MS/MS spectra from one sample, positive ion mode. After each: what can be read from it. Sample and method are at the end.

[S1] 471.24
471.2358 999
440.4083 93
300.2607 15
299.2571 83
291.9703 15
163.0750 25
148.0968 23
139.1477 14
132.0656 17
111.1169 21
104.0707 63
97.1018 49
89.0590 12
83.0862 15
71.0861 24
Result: Small ions: 148.0968 C6H14NO3+, 132.0656 C5H10NO3+, 111.1169 C8H15+, 104.0707 C4H10NO2+, 97.1018 C7H13+, 83.0862 C6H11+, 71.0861 C5H11+. No confident formula. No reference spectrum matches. tR 22.7 min.

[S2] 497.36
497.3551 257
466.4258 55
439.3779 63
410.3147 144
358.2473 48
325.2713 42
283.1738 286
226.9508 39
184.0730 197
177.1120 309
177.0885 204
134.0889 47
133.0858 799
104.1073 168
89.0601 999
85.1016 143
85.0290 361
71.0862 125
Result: Small ions: 104.1073 C5H14NO+, 89.0601 C4H9O2+, 85.1016 C6H13+, 85.0290 C4H5O2+, 71.0862 C5H11+. Commonly read as 104.1073 (choline), 89.0601 (polyethylene glycol unit), though other structures fit. No confident formula. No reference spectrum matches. tR 22.8 min.

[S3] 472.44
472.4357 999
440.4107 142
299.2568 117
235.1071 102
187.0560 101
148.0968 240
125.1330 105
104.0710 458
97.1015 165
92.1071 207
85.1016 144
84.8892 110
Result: Small ions: 148.0968 C6H14NO3+, 125.1330 C9H17+, 104.0710 C4H10NO2+, 97.1015 C7H13+, 85.1016 C6H13+. No confident formula. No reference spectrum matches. tR 22.8 min.

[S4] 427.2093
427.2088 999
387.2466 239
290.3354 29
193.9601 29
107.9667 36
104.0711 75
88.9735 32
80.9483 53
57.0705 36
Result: Small ions: 104.0711 C4H10NO2+, 57.0705 C4H9+. No confident formula. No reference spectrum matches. tR 22.8 min.

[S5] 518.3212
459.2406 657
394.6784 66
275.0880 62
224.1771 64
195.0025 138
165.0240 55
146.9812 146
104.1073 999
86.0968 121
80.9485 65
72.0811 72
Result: Small ions: 104.1073 C5H14NO+, 86.0968 C5H12N+, 72.0811 C4H10N+. Commonly read as 104.1073 (choline), though other structures fit. No confident formula. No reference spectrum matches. tR 22.8 min.

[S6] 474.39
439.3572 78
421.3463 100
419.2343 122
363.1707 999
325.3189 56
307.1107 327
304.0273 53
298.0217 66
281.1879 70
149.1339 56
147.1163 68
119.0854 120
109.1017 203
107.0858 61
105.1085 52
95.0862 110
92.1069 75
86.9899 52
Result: Small ions: 119.0854 C9H11+, 109.1017 C8H13+, 107.0858 C8H11+, 95.0862 C7H11+. No confident formula. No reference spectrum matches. tR 22.8 min.

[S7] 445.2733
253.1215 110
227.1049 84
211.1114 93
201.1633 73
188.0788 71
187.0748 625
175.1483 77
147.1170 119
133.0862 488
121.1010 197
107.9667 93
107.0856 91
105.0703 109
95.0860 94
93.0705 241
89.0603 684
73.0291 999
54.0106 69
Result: Small ions: 147.1170 C11H15+, 133.0862 C6H13O3+, 121.1010 C9H13+, 107.0856 C8H11+, 105.0703 C8H9+, 95.0860 C7H11+, 93.0705 C7H9+, 89.0603 C4H9O2+, 73.0291 C3H5O2+. Commonly read as 133.0862 (polyethylene glycol unit), 89.0603 (polyethylene glycol unit), though other structures fit. No confident formula. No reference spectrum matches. tR 22.9 min.

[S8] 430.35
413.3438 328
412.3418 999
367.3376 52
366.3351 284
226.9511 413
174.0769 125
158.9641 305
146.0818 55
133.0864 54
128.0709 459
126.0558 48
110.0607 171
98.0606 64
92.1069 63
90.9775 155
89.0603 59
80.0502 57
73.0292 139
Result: Small ions: 174.0769 C7H12NO4+, 146.0818 C6H12NO3+, 133.0864 C6H13O3+, 128.0709 C6H10NO2+, 110.0607 C6H8NO+, 98.0606 C5H8NO+, 89.0603 C4H9O2+, 80.0502 C5H6N+, 73.0292 C3H5O2+. No confident formula. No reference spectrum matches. tR 22.9 min.

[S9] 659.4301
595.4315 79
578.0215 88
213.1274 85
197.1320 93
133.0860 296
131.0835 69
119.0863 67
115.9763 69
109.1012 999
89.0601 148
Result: Small ions: 133.0860 C6H13O3+, 119.0863 C9H11+, 109.1012 C8H13+, 89.0601 C4H9O2+. Commonly read as 133.0860 (polyethylene glycol unit), though other structures fit. No confident formula. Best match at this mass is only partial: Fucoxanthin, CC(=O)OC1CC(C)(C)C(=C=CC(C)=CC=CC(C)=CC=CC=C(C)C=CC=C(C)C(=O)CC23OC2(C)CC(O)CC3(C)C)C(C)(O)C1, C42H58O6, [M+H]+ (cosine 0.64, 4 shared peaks). tR 23.1 min.

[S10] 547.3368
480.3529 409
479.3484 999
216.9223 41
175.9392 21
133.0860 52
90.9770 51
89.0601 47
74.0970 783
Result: Small ions: 133.0860 C6H13O3+, 74.0970 C4H12N+. No confident formula. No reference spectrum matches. tR 23.1 min.

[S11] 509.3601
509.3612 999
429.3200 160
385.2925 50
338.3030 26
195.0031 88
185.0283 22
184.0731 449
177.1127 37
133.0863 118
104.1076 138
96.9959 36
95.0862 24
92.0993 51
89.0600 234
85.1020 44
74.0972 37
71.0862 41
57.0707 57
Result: Small ions: 133.0863 C6H13O3+, 104.1076 C5H14NO+, 95.0862 C7H11+, 89.0600 C4H9O2+, 85.1020 C6H13+, 74.0972 C4H12N+, 71.0862 C5H11+. Commonly read as 133.0863 (polyethylene glycol unit), 104.1076 (choline), 89.0600 (polyethylene glycol unit), though other structures fit. No confident formula. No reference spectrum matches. tR 23.1 min.

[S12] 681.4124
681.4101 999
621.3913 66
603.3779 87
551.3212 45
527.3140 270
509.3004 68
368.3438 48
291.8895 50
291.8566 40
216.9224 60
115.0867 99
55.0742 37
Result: Small ions: 115.0867 C5H11N2O+. No confident formula. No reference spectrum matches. tR 23.2 min.

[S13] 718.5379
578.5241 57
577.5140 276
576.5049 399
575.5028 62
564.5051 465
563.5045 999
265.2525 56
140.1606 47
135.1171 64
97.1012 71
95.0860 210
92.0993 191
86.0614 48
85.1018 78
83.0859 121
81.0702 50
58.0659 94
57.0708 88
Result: Small ions: 135.1171 C10H15+, 97.1012 C7H13+, 95.0860 C7H11+, 85.1018 C6H13+, 83.0859 C6H11+, 81.0702 C6H9+, 58.0659 C3H8N+. No confident formula. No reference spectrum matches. tR 23.2 min.

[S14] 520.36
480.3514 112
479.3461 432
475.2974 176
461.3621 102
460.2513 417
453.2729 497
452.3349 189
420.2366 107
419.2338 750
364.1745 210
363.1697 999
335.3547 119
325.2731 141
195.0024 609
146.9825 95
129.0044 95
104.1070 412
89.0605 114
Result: Small ions: 104.1070 C5H14NO+, 89.0605 C4H9O2+. Commonly read as 104.1070 (choline), though other structures fit. No confident formula. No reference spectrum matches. tR 23.2 min.

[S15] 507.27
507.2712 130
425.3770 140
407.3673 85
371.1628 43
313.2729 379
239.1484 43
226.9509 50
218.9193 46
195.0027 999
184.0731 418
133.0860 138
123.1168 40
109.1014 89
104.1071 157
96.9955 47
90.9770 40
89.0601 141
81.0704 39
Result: Small ions: 133.0860 C6H13O3+, 109.1014 C8H13+, 104.1071 C5H14NO+, 89.0601 C4H9O2+. Commonly read as 104.1071 (choline), though other structures fit. No confident formula. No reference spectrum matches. tR 23.2 min.

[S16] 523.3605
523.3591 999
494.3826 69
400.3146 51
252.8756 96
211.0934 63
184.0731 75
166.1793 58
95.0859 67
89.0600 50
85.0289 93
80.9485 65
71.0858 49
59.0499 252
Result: Small ions: 95.0859 C7H11+, 89.0600 C4H9O2+, 85.0289 C4H5O2+, 71.0858 C5H11+, 59.0499 C3H7O+. Commonly read as 89.0600 (polyethylene glycol unit), though other structures fit. No confident formula. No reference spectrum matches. tR 23.2 min.

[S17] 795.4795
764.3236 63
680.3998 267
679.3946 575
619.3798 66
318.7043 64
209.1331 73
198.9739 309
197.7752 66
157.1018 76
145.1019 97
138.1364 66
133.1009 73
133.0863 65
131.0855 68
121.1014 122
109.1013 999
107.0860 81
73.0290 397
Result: Small ions: 157.1018 C12H13+, 145.1019 C11H13+, 133.1009 C10H13+, 133.0863 C6H13O3+, 131.0855 C10H11+, 121.1014 C9H13+, 109.1013 C8H13+, 107.0860 C8H11+, 73.0290 C3H5O2+. No confident formula. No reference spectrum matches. tR 23.2 min.

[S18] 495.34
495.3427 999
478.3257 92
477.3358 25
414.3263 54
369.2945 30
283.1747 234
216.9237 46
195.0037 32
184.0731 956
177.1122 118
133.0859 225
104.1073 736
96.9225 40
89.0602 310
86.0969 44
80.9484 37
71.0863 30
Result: Small ions: 133.0859 C6H13O3+, 104.1073 C5H14NO+, 89.0602 C4H9O2+. Commonly read as 133.0859 (polyethylene glycol unit), 104.1073 (choline), 89.0602 (polyethylene glycol unit), though other structures fit. No confident formula. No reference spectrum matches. tR 23.3 min.

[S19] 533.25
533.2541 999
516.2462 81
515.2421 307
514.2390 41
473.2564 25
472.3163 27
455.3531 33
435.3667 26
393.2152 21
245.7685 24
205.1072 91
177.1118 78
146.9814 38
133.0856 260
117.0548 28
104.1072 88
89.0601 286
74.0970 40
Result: Small ions: 117.0548 C5H9O3+, 104.1072 C5H14NO+, 89.0601 C4H9O2+, 74.0970 C4H12N+. Commonly read as 104.1072 (choline), 89.0601 (polyethylene glycol unit), though other structures fit. No confident formula. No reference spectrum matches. tR 23.3 min.

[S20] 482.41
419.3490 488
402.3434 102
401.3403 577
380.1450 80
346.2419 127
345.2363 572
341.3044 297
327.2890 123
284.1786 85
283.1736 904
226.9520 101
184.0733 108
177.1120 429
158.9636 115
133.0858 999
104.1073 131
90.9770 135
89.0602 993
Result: Small ions: 104.1073 C5H14NO+, 89.0602 C4H9O2+. Commonly read as 89.0602 (polyethylene glycol unit), though other structures fit. No confident formula. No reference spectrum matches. tR 23.3 min.

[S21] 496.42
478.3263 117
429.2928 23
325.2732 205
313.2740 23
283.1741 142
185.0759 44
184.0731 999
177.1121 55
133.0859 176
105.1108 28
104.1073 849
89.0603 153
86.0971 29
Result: Small ions: 133.0859 C6H13O3+, 104.1073 C5H14NO+, 89.0603 C4H9O2+. Commonly read as 133.0859 (polyethylene glycol unit), 104.1073 (choline), 89.0603 (polyethylene glycol unit), though other structures fit. No confident formula. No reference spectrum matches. tR 23.3 min.

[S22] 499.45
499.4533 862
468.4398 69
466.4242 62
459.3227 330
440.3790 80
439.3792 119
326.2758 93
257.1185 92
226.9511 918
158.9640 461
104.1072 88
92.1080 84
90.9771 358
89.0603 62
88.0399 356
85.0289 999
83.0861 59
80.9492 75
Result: Small ions: 104.1072 C5H14NO+, 89.0603 C4H9O2+, 88.0399 C3H6NO2+, 85.0289 C4H5O2+, 83.0861 C6H11+. No confident formula. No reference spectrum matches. tR 23.4 min.

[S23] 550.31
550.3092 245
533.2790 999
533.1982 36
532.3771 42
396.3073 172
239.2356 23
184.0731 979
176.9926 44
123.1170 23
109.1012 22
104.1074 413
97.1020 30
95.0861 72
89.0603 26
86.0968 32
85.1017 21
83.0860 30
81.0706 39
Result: Small ions: 104.1074 C5H14NO+, 95.0861 C7H11+. Commonly read as 104.1074 (choline), though other structures fit. No confident formula. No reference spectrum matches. tR 23.5 min.

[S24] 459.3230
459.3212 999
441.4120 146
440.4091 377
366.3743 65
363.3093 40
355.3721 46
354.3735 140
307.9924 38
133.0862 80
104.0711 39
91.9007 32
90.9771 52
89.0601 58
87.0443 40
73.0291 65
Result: Small ions: 133.0862 C6H13O3+, 104.0711 C4H10NO2+, 89.0601 C4H9O2+, 87.0443 C4H7O2+, 73.0291 C3H5O2+. Commonly read as 133.0862 (polyethylene glycol unit), 89.0601 (polyethylene glycol unit), though other structures fit. No confident formula. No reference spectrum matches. tR 23.5 min.

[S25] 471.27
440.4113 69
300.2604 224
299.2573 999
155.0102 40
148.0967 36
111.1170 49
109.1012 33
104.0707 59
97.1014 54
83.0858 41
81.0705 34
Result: Small ions: 104.0707 C4H10NO2+, 97.1014 C7H13+. No confident formula. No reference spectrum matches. tR 23.5 min.

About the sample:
Organism: Theonella swinhoei
MS platform: Q Exactive
Preparation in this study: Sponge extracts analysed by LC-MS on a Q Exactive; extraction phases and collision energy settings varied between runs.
Sample: material: sponge tissue
Study: Theonella swinhoei (white chemotype)
Accession: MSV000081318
